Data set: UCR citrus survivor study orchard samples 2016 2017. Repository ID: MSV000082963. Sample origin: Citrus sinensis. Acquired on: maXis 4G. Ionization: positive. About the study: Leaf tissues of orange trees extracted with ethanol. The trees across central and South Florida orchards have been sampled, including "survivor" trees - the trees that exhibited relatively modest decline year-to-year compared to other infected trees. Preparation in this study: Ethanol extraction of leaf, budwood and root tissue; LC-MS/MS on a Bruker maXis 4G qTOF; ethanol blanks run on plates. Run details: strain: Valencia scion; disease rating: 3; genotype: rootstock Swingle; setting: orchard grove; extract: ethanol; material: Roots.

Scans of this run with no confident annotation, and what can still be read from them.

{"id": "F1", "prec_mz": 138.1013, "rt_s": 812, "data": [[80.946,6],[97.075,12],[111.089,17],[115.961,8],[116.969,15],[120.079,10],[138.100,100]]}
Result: Tentative composition C7H12N3+. This scan alone may not settle the call.

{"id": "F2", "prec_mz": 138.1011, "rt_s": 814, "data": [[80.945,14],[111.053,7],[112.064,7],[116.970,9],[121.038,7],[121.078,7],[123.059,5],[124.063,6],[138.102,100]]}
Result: The ion is C7H12N3+. This scan alone may not settle the call.

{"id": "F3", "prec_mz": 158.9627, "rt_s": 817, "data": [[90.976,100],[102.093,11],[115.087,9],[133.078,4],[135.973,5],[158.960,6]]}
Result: Likely salt cluster ion: C2H2O4Na3+. This scan alone may not settle the call. (p = 0.94)
